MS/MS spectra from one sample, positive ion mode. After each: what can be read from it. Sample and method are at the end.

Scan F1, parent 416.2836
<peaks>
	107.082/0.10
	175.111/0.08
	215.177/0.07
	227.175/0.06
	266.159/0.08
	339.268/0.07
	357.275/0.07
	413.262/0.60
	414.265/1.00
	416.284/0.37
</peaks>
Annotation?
Best ion formula, uncertain: C18H42NO9+. The call may need more than this one scan. It comes off at 6.3 min.

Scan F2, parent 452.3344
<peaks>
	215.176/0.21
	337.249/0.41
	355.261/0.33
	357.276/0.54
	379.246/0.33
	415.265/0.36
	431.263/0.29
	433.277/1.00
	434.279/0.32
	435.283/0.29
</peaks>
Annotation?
Best ion formula, uncertain: C26H46NO5+. A better scan would help confirm this. Much of the strong signal is not assigned to this ion. It comes off at 6.3 min.

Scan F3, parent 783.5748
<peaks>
	337.250/0.12 (C24H33O+)
	339.266/0.08 (C24H35O+)
	355.261/0.55 (C24H35O2+)
	356.263/0.14
	357.276/1.00 (C24H37O2+)
	358.279/0.22
	373.271/0.34 (C24H37O3+)
	374.274/0.09
	375.285/0.05 (C24H39O3+)
</peaks>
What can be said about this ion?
[M+H]+ of C48H78O8; a weak lead is CC(CCC(=O)O)C1CCC2C3C(O)CC4CC(OC(=O)CCC(C)C5CCC6C7C(O)CC8CC(O)CCC8(C)C7CC(O)C56C)CCC4(C)C3CCC12C or something close to it. (p = 0.52). It comes off at 6.3 min.
Possible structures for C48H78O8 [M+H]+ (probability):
- CC(CCC(=O)O)C1CCC2C3C(O)CC4CC(OC(=O)CCC(C)C5CCC6C7C(O)CC8CC(O)CCC8(C)C7CC(O)C56C)CCC4(C)C3CCC12C (34%)
- CC(CCC(=O)OC1CCC2(C)C(C1)CC(O)C1C2CC(O)C2(C)C(C(C)CCC(=O)O)CCC12)C1CCC2C3CCC4CC(O)CCC4(C)C3CC(O)C12C (10%)
- CC(CCC(=O)OC1CCC2(C)C(C1)CC(O)C1C2CC(O)C2(C)C(C(C)CCC(=O)O)CCC12)C1CCC2C3C(O)CC4CC(O)CCC4(C)C3CCC12C (7%)
- none of these (49%)

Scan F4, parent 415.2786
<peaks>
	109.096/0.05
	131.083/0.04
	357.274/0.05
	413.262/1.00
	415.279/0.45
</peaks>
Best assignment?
Best ion formula, uncertain: C24H40NaO4+. Possibly formed in the source. It comes off at 6.3 min.

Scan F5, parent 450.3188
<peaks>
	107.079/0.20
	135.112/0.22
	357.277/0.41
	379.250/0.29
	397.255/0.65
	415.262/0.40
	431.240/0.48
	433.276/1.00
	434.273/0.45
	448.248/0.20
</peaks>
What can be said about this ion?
Best ion formula, uncertain: C26H44NO5+. Much of the strong signal is not assigned to this ion. It comes off at 6.3 min.

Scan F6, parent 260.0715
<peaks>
	130.061/0.34
	158.057/0.38 (C10H8NO+)
	174.034/0.26
	175.042/0.29 (C10H9NS+•)
	200.068/0.26 (C12H10NO2+)
	203.037/0.70 (C11H9NOS+•)
	204.043/0.30
	216.044/1.00 (C12H10NOS+)
	230.024/0.46 (C12H8NO2S+)
	245.048/0.93 (C13H11NO2S+•)
</peaks>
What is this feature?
C14H14NO2S+; most likely C14H13NO2S as [M+H]+. No structure assigned. (p = 0.84). It comes off at 6.4 min.

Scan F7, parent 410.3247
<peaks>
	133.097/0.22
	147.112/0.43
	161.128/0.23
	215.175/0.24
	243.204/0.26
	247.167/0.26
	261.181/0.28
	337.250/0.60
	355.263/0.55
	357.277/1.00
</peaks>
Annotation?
Composition C24H44NO4+; not identified further. A better scan would help confirm this. Much of the strong signal is not assigned to this ion. It comes off at 6.4 min.

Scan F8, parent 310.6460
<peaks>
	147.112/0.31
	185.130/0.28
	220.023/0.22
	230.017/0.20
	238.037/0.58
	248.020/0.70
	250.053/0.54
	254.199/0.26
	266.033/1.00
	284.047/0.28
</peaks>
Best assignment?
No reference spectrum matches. Formula: undetermined. It comes off at 6.4 min.

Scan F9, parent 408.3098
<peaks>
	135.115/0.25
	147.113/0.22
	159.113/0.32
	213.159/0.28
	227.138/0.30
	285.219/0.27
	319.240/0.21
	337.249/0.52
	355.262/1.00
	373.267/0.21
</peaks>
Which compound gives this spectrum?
[M+NH4]+ of C24H38O4; a weak lead is 7alpha-hydroxy-3-oxo-5beta-cholan-24-oate, CC(CCC(=O)O)C1CCC2C3C(O)CC4CC(=O)CCC4(C)C3CCC12C or something close to it. It comes off at 6.4 min.

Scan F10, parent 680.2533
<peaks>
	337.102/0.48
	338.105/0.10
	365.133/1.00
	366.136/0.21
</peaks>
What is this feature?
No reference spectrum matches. Tentative formulas, best first: C32H42NO15+ 0.30. It comes off at 6.4 min.

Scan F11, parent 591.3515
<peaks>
	116.066/0.11
	188.139/0.23
	189.141/0.10
	222.123/1.00 (C13H18O3+•)
	223.127/0.11
	335.210/0.95 (C22H27N2O+)
	336.212/0.22
	337.099/0.18
	363.206/0.32
	364.210/0.09
</peaks>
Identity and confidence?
Best ion formula, uncertain: C34H47N4O5+. (p = 0.63). It comes off at 6.5 min.

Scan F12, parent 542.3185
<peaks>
	104.102/0.17
	146.977/0.33
	178.095/0.04
	184.067/0.16
	201.072/0.05
	281.111/0.05
	337.271/0.07 (C21H37O3+)
	483.244/1.00 (C23H41NaO7P+)
	484.248/0.22
	542.314/0.13 (C26H50NNaO7P+ (precursor))
</peaks>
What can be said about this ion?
C26H50NNaO7P+; most likely C26H50NO7P as [M+Na]+. No structure assigned. (p = 0.92). It comes off at 6.5 min.

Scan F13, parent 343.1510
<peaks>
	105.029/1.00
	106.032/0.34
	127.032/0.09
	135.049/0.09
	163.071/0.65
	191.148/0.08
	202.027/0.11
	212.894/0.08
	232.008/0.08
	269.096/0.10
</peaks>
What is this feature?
Composition C20H23O5+; not identified further. Much of the strong signal is not assigned to this ion. It comes off at 6.6 min.

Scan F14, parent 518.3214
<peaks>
	104.100/0.12
	146.975/0.12
	184.071/0.08
	191.070/0.05
	239.238/0.05
	313.272/0.17
	314.277/0.06
	459.245/1.00 (C21H41NaO7P+)
	460.254/0.15
	518.325/0.06
</peaks>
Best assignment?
Tentatively the lipid LPC 16:0 (C24H50NO7P, [M+Na]+). (p = 0.55). It comes off at 6.7 min.

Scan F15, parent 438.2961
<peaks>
	91.049/0.06
	105.064/0.06
	155.005/0.25
	173.127/0.08
	266.281/1.00 (C18H36N+)
	267.282/0.09
	284.289/0.52
	285.293/0.13
	364.267/0.08
	420.290/0.06
</peaks>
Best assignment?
Probably LPE O-16:1, C21H44NO6P, as [M+H]+. (p = 0.74). It comes off at 6.8 min.

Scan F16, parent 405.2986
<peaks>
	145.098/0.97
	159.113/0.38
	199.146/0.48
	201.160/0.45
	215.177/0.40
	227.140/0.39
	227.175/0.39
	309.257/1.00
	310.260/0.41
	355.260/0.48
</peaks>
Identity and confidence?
Composition C25H41O4+; not identified further. Another ion of the same compound would help confirm this. Much of the strong signal is not assigned to this ion. It comes off at 6.9 min.

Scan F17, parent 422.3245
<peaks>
	145.099/0.40 (C11H13+)
	147.116/0.23 (C11H15+)
	199.143/0.17
	213.162/0.18 (C16H21+)
	227.176/0.19 (C17H23+)
	309.256/1.00 (C23H33+)
	319.242/0.17
	337.248/0.17 (C24H33O+)
	355.262/0.37 (C24H35O2+)
	356.261/0.21
</peaks>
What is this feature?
Likely methyl (3alpha)-3-hydroxy-12-oxocholan-24-oate, COC(=O)CCC(C)C1CCC2C3CCC4CC(O)CCC4(C)C3CC(=O)C12C or a close isomer (C25H40O4, [M+NH4]+). (p = 0.83). It comes off at 6.9 min.
Possible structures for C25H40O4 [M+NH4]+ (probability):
- methyl (3alpha)-3-hydroxy-12-oxocholan-24-oate, COC(=O)CCC(C)C1CCC2C3CCC4CC(O)CCC4(C)C3CC(=O)C12C (26%)
- COC1CCC2(C)C(CCC3C2CC(=O)C2(C)C(C(C)CCC(=O)O)CCC32)C1 (16%)
- COC(=O)CCC(C)C1CCC2C3CCC4CCCCC4(C)C3C(O)C(=O)C12C (4%)
- none of these (54%)

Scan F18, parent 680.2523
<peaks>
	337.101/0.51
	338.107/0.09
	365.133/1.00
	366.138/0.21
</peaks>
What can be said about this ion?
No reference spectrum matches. Tentative formulas, best first: C32H42NO15+ 0.31. It comes off at 6.9 min.

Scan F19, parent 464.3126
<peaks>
	124.997/0.09
	145.044/0.10
	151.071/0.09
	215.108/0.13
	292.297/1.00 (C20H38N+)
	293.302/0.33
	310.306/0.30 (C20H40NO+)
	321.222/0.12
	439.173/0.09
	464.311/0.10 (C23H47NO6P+ (precursor))
</peaks>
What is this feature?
Tentatively the lipid LPE O-18:2 (C23H46NO6P, [M+H]+). (p = 0.58). It comes off at 7.0 min.

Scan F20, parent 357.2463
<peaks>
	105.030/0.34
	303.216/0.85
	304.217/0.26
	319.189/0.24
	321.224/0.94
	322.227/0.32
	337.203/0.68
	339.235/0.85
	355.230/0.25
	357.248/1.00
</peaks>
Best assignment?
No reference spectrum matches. Tentative formulas, best first: C17H33N4O4+ 0.34. Mass differences fit 2 H2O to 321.224. It comes off at 7.0 min.

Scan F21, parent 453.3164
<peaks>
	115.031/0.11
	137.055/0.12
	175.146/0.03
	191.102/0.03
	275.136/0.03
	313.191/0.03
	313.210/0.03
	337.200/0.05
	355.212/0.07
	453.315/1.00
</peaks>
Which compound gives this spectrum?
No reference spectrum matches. Formula: undetermined. It comes off at 7.0 min.

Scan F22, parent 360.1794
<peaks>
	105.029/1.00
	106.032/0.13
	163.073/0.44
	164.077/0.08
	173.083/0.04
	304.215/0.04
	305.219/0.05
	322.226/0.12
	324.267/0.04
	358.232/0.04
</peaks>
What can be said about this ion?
Best ion formula, uncertain: C20H26NO5+. Much of the strong signal is not assigned to this ion. It comes off at 7.0 min.

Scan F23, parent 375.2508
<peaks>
	95.080/0.10
	109.060/0.10
	119.080/0.09
	123.080/0.18 (C8H11O+)
	149.055/0.14
	151.073/1.00 (C9H11O2+)
	175.144/0.08
	189.084/0.09
	191.102/0.23
	205.122/0.08
</peaks>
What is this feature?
Best ion formula, uncertain: C23H35O4+. (p = 0.61). It comes off at 7.0 min.
Possible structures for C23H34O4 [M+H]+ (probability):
- CC(=CCCC1(C)CCc2cc(O)c(C)c(C)c2O1)CCCC(C)C(=O)O (14%)
- none of these (86%)

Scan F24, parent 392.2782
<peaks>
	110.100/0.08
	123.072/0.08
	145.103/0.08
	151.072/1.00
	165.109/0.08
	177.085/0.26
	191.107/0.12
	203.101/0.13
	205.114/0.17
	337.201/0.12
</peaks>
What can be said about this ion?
Best ion formula, uncertain: C23H38NO4+. Much of the strong signal is not assigned to this ion. It comes off at 7.1 min.

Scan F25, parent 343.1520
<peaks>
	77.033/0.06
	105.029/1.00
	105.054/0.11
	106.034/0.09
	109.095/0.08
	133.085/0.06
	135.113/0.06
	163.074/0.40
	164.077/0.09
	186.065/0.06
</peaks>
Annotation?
Composition C20H23O5+; not identified further. Much of the strong signal is not assigned to this ion. It comes off at 7.1 min.

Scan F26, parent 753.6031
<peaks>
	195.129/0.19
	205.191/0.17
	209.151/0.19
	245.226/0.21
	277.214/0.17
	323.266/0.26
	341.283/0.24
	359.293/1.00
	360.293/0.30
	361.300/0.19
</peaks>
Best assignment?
Composition C48H81O6+; not identified further. It comes off at 7.3 min.

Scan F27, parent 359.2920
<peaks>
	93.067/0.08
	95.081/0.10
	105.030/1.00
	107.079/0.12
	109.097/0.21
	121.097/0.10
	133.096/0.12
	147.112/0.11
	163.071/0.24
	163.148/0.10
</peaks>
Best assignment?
Best ion formula, uncertain: C24H39O2+. Much of the strong signal is not assigned to this ion. It comes off at 7.3 min.

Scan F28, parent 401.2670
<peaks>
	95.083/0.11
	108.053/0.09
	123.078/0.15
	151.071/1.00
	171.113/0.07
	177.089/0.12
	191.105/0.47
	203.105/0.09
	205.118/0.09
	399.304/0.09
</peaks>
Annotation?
C25H37O4+; most likely C25H36O4 as [M+H]+. No structure assigned. Much of the strong signal is not assigned to this ion. It comes off at 7.4 min.

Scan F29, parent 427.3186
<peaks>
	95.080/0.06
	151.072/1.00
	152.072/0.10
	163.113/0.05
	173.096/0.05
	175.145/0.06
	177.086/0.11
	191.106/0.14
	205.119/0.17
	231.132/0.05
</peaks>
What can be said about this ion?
Best ion formula, uncertain: C28H43O3+. Much of the strong signal is not assigned to this ion. It comes off at 7.4 min.

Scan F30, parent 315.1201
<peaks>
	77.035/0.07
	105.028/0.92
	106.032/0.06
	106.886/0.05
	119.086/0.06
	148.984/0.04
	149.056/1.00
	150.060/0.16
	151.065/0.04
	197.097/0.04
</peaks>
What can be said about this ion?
Composition C18H19O5+; not identified further. Much of the strong signal is not assigned to this ion. It comes off at 7.4 min.

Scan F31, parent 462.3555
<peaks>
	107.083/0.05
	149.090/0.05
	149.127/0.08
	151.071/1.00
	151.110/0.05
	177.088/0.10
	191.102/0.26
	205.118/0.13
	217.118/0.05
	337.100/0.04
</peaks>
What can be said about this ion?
Best ion formula, uncertain: C28H48NO4+. A better scan would help confirm this. Much of the strong signal is not assigned to this ion. It comes off at 7.4 min.

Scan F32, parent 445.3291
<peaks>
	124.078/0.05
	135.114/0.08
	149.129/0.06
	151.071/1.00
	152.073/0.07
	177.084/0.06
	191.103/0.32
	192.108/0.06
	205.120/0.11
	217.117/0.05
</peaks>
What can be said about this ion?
Best ion formula, uncertain: C28H45O4+. Another ion of the same compound would help confirm this. Much of the strong signal is not assigned to this ion. It comes off at 7.4 min.

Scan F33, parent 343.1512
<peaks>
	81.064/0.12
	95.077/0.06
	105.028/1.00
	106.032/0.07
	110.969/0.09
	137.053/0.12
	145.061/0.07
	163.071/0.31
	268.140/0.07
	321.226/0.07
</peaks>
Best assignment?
Composition C20H23O5+; not identified further. Much of the strong signal is not assigned to this ion. It comes off at 7.5 min.

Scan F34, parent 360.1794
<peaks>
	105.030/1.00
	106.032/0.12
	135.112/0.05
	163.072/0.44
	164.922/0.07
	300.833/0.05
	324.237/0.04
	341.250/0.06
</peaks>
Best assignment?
Best ion formula, uncertain: C20H26NO5+. Another ion of the same compound would help confirm this. Much of the strong signal is not assigned to this ion. It comes off at 7.6 min.

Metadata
Sample origin: Mus musculus
MS platform: maXis
Preparation in this study: Feces extracted overnight in 70:30 methanol-water, homogenized; C18 HPLC or UPLC with water-acetonitrile 0.1% formic acid gradient; Bruker maXis qTOF, positive-ion data-dependent MS/MS.
Material: feces
Strain: C57BL/6NHsd
Project: Letrozole Treated Mice Fecal Metabolome
Repository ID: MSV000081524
